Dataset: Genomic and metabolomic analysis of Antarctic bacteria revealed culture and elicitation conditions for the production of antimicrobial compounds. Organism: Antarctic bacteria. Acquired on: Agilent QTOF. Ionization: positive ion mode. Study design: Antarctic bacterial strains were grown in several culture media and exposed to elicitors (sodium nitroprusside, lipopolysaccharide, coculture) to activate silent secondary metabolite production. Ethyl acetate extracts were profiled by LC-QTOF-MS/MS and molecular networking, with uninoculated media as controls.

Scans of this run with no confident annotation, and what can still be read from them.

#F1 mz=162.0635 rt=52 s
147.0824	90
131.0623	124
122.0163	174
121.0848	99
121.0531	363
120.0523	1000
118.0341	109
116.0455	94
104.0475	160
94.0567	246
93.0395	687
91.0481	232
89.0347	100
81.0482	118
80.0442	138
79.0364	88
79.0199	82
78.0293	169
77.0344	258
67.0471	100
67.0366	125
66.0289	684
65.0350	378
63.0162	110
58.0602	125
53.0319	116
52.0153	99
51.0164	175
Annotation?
Mass differences fit C2H2O to 120.0523.

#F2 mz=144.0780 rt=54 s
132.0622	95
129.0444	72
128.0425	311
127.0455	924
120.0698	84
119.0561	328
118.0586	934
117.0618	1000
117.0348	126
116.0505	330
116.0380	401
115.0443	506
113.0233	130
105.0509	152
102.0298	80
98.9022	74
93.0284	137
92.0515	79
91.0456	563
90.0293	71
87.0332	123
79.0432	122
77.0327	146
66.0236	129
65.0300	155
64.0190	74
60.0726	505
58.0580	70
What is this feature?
Small ions: 64.0190 C4H2N+.

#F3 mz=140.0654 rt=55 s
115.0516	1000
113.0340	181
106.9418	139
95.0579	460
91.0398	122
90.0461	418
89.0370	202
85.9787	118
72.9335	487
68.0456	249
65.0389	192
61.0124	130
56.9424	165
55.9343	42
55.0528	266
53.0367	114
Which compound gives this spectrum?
Small ions: 65.0389 C5H5+, 55.0528 C4H7+.

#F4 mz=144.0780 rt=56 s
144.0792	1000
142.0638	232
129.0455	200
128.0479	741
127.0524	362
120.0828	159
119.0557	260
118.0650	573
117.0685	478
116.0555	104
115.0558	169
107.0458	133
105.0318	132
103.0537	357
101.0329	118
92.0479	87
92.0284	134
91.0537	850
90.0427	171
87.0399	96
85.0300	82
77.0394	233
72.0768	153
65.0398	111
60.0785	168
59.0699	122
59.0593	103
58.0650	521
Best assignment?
Best ion formula, uncertain: C8H11NNa+.
Candidates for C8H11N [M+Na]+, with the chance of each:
N,N-Dimethylaniline, CN(C)c1ccccc1 (0.23)
N-ethylaniline, CCNc1ccccc1 (0.06)
4-ethylaniline, CCc1ccc(N)cc1 (0.04)
something else (0.67)
Peak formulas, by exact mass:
58.0650 C3H8N+
65.0398 C5H5+
77.0394 C6H5+
91.0537 C7H7+
103.0537 C8H7+
128.0479 C7H7NNa+
144.0792 C8H11NNa+ precursor

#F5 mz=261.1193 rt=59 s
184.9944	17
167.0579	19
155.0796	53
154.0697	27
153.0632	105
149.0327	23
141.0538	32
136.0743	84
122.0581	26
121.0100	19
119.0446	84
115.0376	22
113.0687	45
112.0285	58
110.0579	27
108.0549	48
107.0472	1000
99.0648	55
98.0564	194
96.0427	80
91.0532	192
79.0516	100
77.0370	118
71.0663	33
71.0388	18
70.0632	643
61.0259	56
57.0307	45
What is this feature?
Likely cyclo(tyrosyl-prolyl), O=C1NC(Cc2ccc(O)cc2)C(=O)N2CCCC12 or a close isomer (C14H16N2O3, [M+H]+). Class: Carboxylic acids and derivatives.
Candidates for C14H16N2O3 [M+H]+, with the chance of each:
cyclo(tyrosyl-prolyl), O=C1NC(Cc2ccc(O)cc2)C(=O)N2CCCC12 (0.85)
something else (0.15)
Peak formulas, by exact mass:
77.0370 C6H5+
91.0532 C7H7+
96.0427 C5H6NO+
107.0472 C7H7O+
119.0446 C3H7N2O3+
136.0743 C8H10NO+
155.0796 C7H11N2O2+

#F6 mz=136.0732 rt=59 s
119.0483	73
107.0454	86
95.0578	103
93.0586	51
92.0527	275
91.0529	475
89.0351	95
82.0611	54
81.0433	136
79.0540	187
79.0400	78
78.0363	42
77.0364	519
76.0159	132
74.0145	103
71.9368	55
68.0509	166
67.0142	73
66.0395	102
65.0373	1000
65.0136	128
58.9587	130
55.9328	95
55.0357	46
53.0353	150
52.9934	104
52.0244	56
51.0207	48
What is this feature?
C6H11NNaO+; most likely C6H11NO as [M+Na]+. No structure assigned. Another ion of the same compound would help confirm this.
Peak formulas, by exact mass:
67.0142 C2H4NaO+
68.0509 C4H6N+
76.0159 C3H3NNa+
79.0540 C6H7+
82.0611 C3H9NNa+
107.0454 C5H8NaO+

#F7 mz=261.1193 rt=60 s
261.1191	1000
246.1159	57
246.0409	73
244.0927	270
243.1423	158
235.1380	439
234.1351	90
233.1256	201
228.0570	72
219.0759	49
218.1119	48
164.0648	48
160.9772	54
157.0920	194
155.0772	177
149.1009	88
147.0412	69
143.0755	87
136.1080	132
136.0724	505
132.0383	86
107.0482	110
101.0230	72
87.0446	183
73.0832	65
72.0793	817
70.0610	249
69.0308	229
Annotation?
Mass differences fit NH3 to 244.0927, CO to 233.1256. Small ions: 87.0446 C4H7O2+, 72.0793 C4H10N+.

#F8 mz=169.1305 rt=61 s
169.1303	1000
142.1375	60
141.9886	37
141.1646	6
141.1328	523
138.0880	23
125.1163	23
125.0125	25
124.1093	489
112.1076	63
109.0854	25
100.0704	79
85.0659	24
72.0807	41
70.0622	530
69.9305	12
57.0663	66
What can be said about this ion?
Mass differences fit CH3NO to 124.1093. Small ions: 72.0807 C4H10N+.

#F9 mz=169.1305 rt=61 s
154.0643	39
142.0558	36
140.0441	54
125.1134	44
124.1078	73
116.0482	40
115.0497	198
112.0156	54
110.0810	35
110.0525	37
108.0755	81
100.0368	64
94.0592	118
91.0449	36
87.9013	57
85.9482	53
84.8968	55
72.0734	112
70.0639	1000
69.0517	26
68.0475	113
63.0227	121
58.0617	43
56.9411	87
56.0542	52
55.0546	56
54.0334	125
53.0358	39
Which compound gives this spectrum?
Small ions: 70.0639 C4H8N+.

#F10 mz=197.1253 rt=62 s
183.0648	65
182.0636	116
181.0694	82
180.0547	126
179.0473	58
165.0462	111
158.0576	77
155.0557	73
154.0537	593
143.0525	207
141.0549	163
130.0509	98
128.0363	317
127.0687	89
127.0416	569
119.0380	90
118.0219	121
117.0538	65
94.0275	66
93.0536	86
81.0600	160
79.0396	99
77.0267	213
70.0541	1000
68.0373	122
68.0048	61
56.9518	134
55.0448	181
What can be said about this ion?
No confident match or formula.

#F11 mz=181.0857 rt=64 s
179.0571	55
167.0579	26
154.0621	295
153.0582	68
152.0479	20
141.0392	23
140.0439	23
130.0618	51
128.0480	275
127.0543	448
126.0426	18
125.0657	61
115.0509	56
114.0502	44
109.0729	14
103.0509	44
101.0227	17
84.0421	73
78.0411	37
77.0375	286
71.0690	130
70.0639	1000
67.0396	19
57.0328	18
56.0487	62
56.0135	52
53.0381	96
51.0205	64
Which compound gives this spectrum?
Mass differences fit 3 H2O to 127.0543. Small ions: 70.0639 C4H8N+, 56.0487 C3H6N+.

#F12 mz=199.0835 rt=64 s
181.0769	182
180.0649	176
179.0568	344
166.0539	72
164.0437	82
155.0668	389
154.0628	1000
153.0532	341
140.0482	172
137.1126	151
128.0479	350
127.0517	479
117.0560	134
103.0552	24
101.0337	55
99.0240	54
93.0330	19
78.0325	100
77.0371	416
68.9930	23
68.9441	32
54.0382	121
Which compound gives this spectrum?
Mass differences fit CH3NO to 154.0628. Tentative formulas, best first: C5H16N2O4P+ (score 0.82, explains 71%). If right, neutral C5H15N2O4P, [M+H]+. Assuming C5H16N2O4P+: fragments: 154.0628 C4H13NO3P+, 140.0482 C3H11NO3P+, 128.0479 C2H11NO3P+, 127.0517 C3H12O3P+, 78.0325 C5H4N+.

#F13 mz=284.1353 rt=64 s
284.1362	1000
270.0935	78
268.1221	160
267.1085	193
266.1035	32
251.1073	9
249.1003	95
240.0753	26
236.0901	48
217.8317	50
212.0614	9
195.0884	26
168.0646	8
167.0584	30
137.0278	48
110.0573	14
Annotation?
Best ion formula, uncertain: C16H18N3O2+. A better scan would help confirm this.

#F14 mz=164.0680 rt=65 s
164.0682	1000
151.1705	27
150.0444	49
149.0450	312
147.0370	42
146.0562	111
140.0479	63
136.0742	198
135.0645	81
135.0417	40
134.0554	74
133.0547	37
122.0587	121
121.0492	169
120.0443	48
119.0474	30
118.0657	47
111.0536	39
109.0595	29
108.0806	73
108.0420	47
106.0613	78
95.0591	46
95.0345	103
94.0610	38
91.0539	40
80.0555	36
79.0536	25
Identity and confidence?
Mass differences fit CO to 136.0742, C2H2O to 122.0587. Small ions: 108.0806 C7H10N+. Tentative formulas, best first: C7H11NNaO2+ (score 0.10, explains 72%).

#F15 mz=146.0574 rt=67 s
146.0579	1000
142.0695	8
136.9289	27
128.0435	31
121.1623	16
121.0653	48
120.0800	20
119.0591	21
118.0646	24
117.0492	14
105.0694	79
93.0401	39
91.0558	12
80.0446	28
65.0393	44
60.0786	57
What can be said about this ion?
Best ion formula, uncertain: C7H9NNaO+. A better scan would help confirm this.

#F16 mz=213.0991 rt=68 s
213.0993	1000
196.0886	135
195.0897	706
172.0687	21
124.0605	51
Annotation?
C13H13N2O+; most likely C13H12N2O as [M+H]+. No structure assigned. A better scan would help confirm this.
Candidates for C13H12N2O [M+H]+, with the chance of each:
Cordysinin C, CC(O)c1nccc2c1[nH]c1ccccc12 (0.11)
2-(1H-perimidin-2-yl)ethanol, OCCC1=Nc2cccc3cccc(c23)N1 (0.03)
2-(9H-beta-Carbolin-1-yl)ethanol, OCCc1nccc2c1[nH]c1ccccc12 (0.03)
something else (0.83)
Peak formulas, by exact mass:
195.0897 C13H11N2+
213.0993 C13H13N2O+ precursor

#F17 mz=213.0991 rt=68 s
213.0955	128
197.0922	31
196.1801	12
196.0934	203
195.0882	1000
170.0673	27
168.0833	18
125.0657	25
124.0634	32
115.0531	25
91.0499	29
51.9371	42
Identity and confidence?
The ion is C13H13N2O+. A better scan would help confirm this.

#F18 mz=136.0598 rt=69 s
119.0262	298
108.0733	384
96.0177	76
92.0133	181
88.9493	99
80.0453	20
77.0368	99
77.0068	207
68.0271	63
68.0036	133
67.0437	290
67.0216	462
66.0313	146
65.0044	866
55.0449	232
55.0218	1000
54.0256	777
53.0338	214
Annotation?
Best ion formula, uncertain: C5H6N5+. A better scan would help confirm this. Much of the strong signal is not assigned to this ion.

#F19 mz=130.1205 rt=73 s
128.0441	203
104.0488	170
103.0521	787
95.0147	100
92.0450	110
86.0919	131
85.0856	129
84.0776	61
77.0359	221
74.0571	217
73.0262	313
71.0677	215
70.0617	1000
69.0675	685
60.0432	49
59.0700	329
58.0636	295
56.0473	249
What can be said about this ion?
Mass differences fit C4H8 to 74.0571. Small ions: 58.0636 C3H8N+.
